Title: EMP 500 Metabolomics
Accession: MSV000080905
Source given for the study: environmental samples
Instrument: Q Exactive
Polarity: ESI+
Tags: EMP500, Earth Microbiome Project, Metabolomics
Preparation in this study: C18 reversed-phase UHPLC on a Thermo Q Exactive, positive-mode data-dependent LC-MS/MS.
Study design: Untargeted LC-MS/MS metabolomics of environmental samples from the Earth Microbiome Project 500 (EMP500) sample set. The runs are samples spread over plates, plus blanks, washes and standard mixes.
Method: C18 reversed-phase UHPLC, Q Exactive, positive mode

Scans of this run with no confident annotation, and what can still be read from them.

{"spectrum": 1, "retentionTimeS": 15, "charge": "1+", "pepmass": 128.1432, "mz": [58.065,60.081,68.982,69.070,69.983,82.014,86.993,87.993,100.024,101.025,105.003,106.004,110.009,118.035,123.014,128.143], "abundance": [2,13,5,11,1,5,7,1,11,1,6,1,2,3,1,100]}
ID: [M]+ of C8H18N; best candidate, uncertain: trimethyl(pent-4-enyl)azanium, C=CCCC[N+](C)(C)C.

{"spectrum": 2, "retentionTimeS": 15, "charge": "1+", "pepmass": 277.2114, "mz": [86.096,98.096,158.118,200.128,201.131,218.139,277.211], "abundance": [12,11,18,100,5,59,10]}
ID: Neutral losses: C3H9N to 218.139. Low-mass fragments fit 158.118 C8H16NO2+, 98.096 C6H12N+, 86.096 C5H12N+. Candidate ion formulas, none certain: C13H29N2O4+ (73% of fragment height). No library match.

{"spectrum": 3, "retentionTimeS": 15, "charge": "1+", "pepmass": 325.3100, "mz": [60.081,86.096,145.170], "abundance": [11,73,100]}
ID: Low-mass fragments fit 86.096 C5H12N+, 60.081 C3H10N+. Commonly read as 86.096 (leucine or isoleucine immonium), though other structures fit. No formula scored well. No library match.

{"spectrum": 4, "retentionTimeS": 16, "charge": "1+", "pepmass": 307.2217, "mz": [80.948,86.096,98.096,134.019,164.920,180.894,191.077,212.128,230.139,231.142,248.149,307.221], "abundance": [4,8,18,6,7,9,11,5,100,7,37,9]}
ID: Ion formula probably C14H31N2O5+.
Candidates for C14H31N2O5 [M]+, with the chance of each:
  C[N+](C)(C)CCCCCNC1C(O)OC(CO)C(O)C1O (in silico): 0.09
  C[N+](C)(C)CCCCCNC(C=O)C(O)C(O)C(O)CO (in silico): 0.07
  none of these: 0.84
Fragment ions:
  m/z 307.221 precursor
  m/z 248.149 C11H22NO5+ (loss of C3H9N)
  m/z 230.139 C11H20NO4+ (loss of C3H11NO)
  m/z 212.128 C11H18NO3+ (loss of C3H13NO2)
  m/z 98.096 C6H12N+
  m/z 86.096 C5H12N+

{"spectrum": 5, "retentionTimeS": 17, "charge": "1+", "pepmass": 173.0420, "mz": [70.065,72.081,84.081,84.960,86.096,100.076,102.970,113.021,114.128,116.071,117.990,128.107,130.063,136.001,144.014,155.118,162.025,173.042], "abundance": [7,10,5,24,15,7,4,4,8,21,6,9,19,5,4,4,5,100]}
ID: Neutral losses: C2H4O2 to 113.021. No formula scored well. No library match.

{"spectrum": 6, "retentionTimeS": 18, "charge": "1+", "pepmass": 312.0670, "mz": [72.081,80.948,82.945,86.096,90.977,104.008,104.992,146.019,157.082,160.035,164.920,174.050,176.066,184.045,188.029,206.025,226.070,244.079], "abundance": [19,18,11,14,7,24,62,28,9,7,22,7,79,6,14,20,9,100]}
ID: Low-mass fragments fit 86.096 C5H12N+, 72.081 C4H10N+. No formula scored well. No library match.

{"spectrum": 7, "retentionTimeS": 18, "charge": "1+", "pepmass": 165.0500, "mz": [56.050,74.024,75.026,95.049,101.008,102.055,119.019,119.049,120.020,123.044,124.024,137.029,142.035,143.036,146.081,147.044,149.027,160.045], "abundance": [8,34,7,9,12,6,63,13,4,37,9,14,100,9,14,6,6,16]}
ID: Reads as magnesium adduct ion (MgC6H9N2O2+). This scan alone may not settle the call.

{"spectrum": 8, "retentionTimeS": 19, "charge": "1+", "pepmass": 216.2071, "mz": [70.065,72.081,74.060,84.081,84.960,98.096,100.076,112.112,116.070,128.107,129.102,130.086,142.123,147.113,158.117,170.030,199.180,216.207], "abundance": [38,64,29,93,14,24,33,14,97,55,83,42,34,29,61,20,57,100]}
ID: Ion C11H26N3O+, likely [M+H]+ of C11H25N3O; structure open. Likely class: Carboximidic acids and derivatives.
Fragment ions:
  m/z 216.207 precursor
  m/z 199.180 C11H23N2O+ (loss of NH3)
  m/z 142.123 C8H16NO+ (loss of C3H10N2)
  m/z 129.102 C6H13N2O+ (loss of C5H13N)
  m/z 128.107 C7H14NO+ (loss of C4H12N2)
  m/z 112.112 C7H14N+
  m/z 100.076 C5H10NO+
  m/z 98.096 C6H12N+
  m/z 84.081 C5H10N+
  m/z 74.060 C3H8NO+
  m/z 72.081 C4H10N+
  m/z 70.065 C4H8N+

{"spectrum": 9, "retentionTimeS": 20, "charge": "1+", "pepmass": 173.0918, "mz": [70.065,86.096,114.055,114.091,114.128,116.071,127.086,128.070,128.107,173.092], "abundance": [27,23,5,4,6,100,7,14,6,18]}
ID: [M+H]+ of C7H12N2O3; probably Glycyl-L-proline, NCC(=O)N1CCCC1C(=O)O or a near isomer. Likely class: Carboxylic acids and derivatives.
Candidates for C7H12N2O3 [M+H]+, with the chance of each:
  Glycyl-L-proline, NCC(=O)N1CCCC1C(=O)O: 0.83
  none of these: 0.17
Fragment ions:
  m/z 173.092 precursor
  m/z 128.070 C6H10NO2+ (loss of CH3NO)
  m/z 127.086 C6H11N2O+ (loss of CH2O2)
  m/z 116.071 C5H10NO2+ (loss of C2H3NO)
  m/z 114.091 C6H12NO+ (loss of CHNO2)
  m/z 114.055 C5H8NO2+ (loss of C2H5NO)
  m/z 86.096 C5H12N+ (loss of C2HNO3)
  m/z 70.065 C4H8N+

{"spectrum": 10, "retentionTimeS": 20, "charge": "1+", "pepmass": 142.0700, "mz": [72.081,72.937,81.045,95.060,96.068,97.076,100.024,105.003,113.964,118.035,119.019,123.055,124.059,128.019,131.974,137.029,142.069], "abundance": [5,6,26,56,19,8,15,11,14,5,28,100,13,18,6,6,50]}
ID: Neutral losses: C3H6 to 100.024. Low-mass fragments fit 72.081 C4H10N+. No formula scored well. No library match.

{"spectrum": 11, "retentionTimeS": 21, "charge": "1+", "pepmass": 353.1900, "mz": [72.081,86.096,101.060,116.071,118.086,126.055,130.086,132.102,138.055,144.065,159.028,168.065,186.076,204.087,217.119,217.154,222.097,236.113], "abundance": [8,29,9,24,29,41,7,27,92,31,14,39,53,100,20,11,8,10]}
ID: Low-mass fragments fit 144.065 C6H10NO3+, 138.055 C7H8NO2+, 126.055 C6H8NO2+, 118.086 C5H12NO2+, 116.071 C5H10NO2+, 101.060 C5H9O2+, 86.096 C5H12N+, 72.081 C4H10N+. Commonly read as 86.096 (leucine or isoleucine immonium), though other structures fit. No formula scored well. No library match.

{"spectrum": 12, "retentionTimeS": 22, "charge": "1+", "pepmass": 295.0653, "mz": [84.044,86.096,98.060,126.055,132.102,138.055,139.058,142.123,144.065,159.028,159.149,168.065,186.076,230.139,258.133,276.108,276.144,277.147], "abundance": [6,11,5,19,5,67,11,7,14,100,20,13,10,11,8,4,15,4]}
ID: Low-mass fragments fit 144.065 C6H10NO3+, 138.055 C7H8NO2+, 126.055 C6H8NO2+, 86.096 C5H12N+, 84.044 C4H6NO+. No formula scored well. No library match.

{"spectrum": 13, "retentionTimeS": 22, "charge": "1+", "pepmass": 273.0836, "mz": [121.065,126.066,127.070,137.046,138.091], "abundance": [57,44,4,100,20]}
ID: Ion formula probably C10H9N8O2+. This ion alone may not settle the call.
Fragment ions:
  m/z 137.046 C5H5N4O+

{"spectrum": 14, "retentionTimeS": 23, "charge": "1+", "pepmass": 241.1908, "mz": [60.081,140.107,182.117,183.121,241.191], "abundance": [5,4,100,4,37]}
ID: Ion C13H25N2O2+, likely [M+H]+ of C13H24N2O2; structure open.
Fragment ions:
  m/z 241.191 precursor
  m/z 182.117 C10H16NO2+ (loss of C3H9N)
  m/z 140.107 C8H14NO+
  m/z 60.081 C3H10N+

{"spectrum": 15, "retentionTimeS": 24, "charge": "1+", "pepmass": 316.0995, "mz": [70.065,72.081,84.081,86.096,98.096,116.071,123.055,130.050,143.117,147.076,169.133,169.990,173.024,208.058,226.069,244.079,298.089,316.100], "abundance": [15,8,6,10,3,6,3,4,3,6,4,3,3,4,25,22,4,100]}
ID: [M+Na]+ of C11H19NO8; probably N-Acetylmuramic Acid, CC(=O)NC1C(O)OC(CO)C(O)C1OC(C)C(=O)O or a near isomer. Likely class: Organooxygen compounds.
Candidates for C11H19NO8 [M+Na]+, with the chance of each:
  N-Acetylmuramic Acid, CC(=O)NC1C(O)OC(CO)C(O)C1OC(C)C(=O)O: 0.59
  CC(=O)NC1C(O)OC(CO)C(O)C1OC(=O)C(C)O: 0.04
  2-Acetamido-4-O-(1-carboxyethyl)-2-deoxyglucose, CC(=O)NC1C(O)OC(CO)C(OC(C)C(=O)O)C1O: 0.04
  none of these: 0.33
Fragment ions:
  m/z 316.100 precursor
  m/z 298.089 C11H17NNaO7+ (loss of H2O)
  m/z 244.079 C8H15NNaO6+ (loss of C3H4O2)
  m/z 226.069 C8H13NNaO5+ (loss of C3H6O3)
  m/z 208.058 C8H11NNaO4+
  m/z 130.050 C5H8NO3+
  m/z 116.071 C5H10NO2+
  m/z 98.096 C6H12N+
  m/z 86.096 C5H12N+
  m/z 84.081 C5H10N+
  m/z 72.081 C4H10N+
  m/z 70.065 C4H8N+
